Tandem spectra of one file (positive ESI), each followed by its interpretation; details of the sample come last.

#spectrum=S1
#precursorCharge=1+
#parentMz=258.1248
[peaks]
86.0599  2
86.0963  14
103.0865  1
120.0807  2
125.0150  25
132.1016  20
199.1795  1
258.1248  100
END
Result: Formula candidates: C13H21ClNO2+, score 0.58. Top candidate: [M+H]+ of C13H20ClNO2. Assuming C13H21ClNO2+: main product ions: 132.1016 C6H14NO2+, 125.0150 C7H6Cl+, 120.0807 C8H10N+, 86.0963 C5H12N+, 86.0599 C4H8NO+. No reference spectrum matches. Retention time: 1.7 min.

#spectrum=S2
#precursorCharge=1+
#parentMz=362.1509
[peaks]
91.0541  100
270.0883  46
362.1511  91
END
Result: Best ion formula, uncertain: C20H25ClNO3+. Retention time: 3.1 min.
Ranked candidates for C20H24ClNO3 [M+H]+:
  CC(C)N(Cc1ccccc1)C(C)COc1ccc(C(=O)O)cc1Cl, p=27%
  COc1cc(CNCC2CCCO2)cc(Cl)c1OCc1ccccc1, p=6%
  something else, p=67%
Fragment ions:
  m/z 91.0541 C7H7+
  m/z 270.0883 C13H17ClNO3+ (loss of C7H8)
  m/z 362.1511 precursor

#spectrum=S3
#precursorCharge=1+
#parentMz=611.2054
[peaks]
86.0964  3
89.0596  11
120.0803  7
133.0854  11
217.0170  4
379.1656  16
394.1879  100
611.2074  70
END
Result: Fragments with one fitting formula: 120.0803 C8H10N+, 89.0596 C4H9O2+. Formula candidates: C27H35N2O14+, score 0.24; C19H39N4O16S+, score 0.17. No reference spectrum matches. Retention time: 3.5 min.

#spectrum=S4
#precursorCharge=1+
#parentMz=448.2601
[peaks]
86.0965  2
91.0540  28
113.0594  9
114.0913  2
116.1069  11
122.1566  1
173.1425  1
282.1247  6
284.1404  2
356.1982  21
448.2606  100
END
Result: Formula candidates: C25H39NO4P+, score 0.74. Top candidate: [M+H]+ of C25H38NO4P. Assuming C25H39NO4P+: fragment formulas: 356.1982 C18H31NO4P+, 284.1404 C14H23NO3P+, 282.1247 C14H21NO3P+, 116.1069 C6H14NO+, 114.0913 C6H12NO+, 91.0540 C7H7+, 86.0965 C5H12N+. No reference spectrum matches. Retention time: 3.7 min.

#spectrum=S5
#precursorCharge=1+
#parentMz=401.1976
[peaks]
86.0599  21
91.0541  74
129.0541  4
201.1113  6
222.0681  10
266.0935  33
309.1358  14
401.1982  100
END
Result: Fragments with one fitting formula: 91.0541 C7H7+, 86.0599 C4H8NO+. Commonly read as 91.0541 (benzyl or tropylium), though other structures fit. No confident formula. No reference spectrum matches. Retention time: 4.3 min.

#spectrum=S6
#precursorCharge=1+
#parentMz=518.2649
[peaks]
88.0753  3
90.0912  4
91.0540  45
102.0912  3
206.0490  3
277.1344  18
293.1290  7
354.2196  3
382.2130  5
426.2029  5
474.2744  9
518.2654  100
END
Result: Precursor loses CO2 to 474.2744. Fragments with one fitting formula: 102.0912 C5H12NO+, 91.0540 C7H7+, 90.0912 C4H12NO+, 88.0753 C4H10NO+. Commonly read as 91.0540 (benzyl or tropylium), though other structures fit. Formula candidates: C28H41NO6P+, score 0.24. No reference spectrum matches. Retention time: 4.4 min.

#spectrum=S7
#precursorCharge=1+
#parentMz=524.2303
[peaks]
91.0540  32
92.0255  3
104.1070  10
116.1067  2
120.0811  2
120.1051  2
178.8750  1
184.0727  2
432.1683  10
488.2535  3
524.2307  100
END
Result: Fragments with one fitting formula: 120.0811 C8H10N+, 116.1067 C6H14NO+, 104.1070 C5H14NO+, 91.0540 C7H7+. Commonly read as 104.1070 (choline), 91.0540 (benzyl or tropylium), though other structures fit. No confident formula. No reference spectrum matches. Retention time: 4.6 min.

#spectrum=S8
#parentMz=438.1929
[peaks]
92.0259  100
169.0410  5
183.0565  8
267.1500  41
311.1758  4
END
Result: Formula candidates: C25H29ClN3O2+, score 0.83. Top candidate: [M+H]+ of C25H28ClN3O2. Assuming C25H29ClN3O2+: main product ions: 311.1758 C19H23N2O2+, 267.1500 C16H24ClO+, 183.0565 C10H12ClO+, 169.0410 C9H10ClO+, 92.0259 C3H7ClN+. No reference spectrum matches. Retention time: 4.8 min.

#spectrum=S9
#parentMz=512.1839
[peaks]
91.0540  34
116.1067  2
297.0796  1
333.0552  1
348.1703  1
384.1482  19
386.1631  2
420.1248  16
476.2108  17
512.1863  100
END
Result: Fragments with one fitting formula: 116.1067 C6H14NO+, 91.0540 C7H7+. Commonly read as 91.0540 (benzyl or tropylium), though other structures fit. No confident formula. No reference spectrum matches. Retention time: 4.9 min.

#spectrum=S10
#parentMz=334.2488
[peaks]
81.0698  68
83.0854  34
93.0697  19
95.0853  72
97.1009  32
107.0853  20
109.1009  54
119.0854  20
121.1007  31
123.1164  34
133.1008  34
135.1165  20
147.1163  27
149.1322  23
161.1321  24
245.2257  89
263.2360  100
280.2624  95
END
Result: Fragments with one fitting formula: 161.1321 C12H17+, 149.1322 C11H17+, 147.1163 C11H15+, 135.1165 C10H15+, 133.1008 C10H13+, 123.1164 C9H15+, 121.1007 C9H13+, 119.0854 C9H11+, 109.1009 C8H13+, 107.0853 C8H11+, 97.1009 C7H13+, 95.0853 C7H11+, 93.0697 C7H9+, 83.0854 C6H11+, 81.0698 C6H9+. No confident formula. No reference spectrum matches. Retention time: 5.2 min.

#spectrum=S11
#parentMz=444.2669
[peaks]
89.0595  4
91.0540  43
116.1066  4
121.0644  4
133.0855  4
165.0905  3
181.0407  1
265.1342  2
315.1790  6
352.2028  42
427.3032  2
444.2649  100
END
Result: Fragments with one fitting formula: 91.0540 C7H7+, 89.0595 C4H9O2+. Commonly read as 91.0540 (benzyl or tropylium), though other structures fit. No confident formula. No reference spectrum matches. Retention time: 5.3 min.

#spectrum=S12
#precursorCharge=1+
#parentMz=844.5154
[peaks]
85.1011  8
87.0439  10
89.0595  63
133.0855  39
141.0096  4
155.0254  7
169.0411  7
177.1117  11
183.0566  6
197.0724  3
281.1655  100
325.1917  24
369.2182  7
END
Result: Fragments with one fitting formula: 89.0595 C4H9O2+, 87.0439 C4H7O2+, 85.1011 C6H13+. Commonly read as 89.0595 (polyethylene glycol unit), though other structures fit. No confident formula. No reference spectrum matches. Retention time: 5.7 min.

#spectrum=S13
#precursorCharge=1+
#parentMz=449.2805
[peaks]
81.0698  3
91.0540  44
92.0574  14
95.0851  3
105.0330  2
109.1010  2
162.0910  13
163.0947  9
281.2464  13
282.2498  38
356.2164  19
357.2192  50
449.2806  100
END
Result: Fragments with one fitting formula: 95.0851 C7H11+, 91.0540 C7H7+, 81.0698 C6H9+. Commonly read as 91.0540 (benzyl or tropylium), though other structures fit. No confident formula. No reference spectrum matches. Retention time: 6.3 min.

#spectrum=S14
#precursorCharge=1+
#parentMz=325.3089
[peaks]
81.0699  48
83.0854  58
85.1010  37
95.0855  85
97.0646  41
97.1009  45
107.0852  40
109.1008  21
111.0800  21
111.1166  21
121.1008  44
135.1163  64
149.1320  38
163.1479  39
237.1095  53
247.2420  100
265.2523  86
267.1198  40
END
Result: Ion C21H41O2+, likely [M+H]+ of C21H40O2; structure open. Likely class: Fatty Acyls. Retention time: 7.0 min.
Fragment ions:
  m/z 81.0699 C6H9+
  m/z 83.0854 C6H11+
  m/z 85.1010 C6H13+
  m/z 95.0855 C7H11+
  m/z 97.0646 C6H9O+
  m/z 97.1009 C7H13+
  m/z 107.0852 C8H11+
  m/z 109.1008 C8H13+
  m/z 111.0800 C7H11O+
  m/z 111.1166 C8H15+
  m/z 121.1008 C9H13+
  m/z 135.1163 C10H15+ (loss of C11H26O2)
  m/z 149.1320 C11H17+ (loss of C10H24O2)
  m/z 163.1479 C12H19+ (loss of C9H22O2)
  m/z 247.2420 C18H31+ (loss of C3H10O2)
  m/z 265.2523 C18H33O+ (loss of C3H8O)

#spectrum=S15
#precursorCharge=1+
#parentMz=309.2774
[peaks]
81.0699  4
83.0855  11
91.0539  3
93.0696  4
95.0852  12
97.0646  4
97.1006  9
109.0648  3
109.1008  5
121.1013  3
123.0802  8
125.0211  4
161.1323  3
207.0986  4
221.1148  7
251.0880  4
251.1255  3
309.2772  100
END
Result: Ion formula C20H37O2+; adduct and structure open. Retention time: 7.1 min.
Fragment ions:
  m/z 81.0699 C6H9+
  m/z 83.0855 C6H11+
  m/z 91.0539 C7H7+
  m/z 93.0696 C7H9+
  m/z 95.0852 C7H11+
  m/z 97.0646 C6H9O+
  m/z 97.1006 C7H13+
  m/z 109.0648 C7H9O+
  m/z 109.1008 C8H13+
  m/z 121.1013 C9H13+ (loss of C11H24O2)
  m/z 123.0802 C8H11O+ (loss of C12H26O)
  m/z 161.1323 C12H17+ (loss of C8H20O2)
  m/z 309.2772 precursor

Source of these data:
Organism or sample type: Homo sapiens
Instrument: Q Exactive
Study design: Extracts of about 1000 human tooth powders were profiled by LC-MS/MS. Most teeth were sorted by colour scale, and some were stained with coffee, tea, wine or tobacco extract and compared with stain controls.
This injection: clinical group: no disease reported; extract: methanol-water (1:1); material: tooth powder; method: C18 reverse phase, ESI positive, Q Exactive
Data set: phase2 1000 teeth
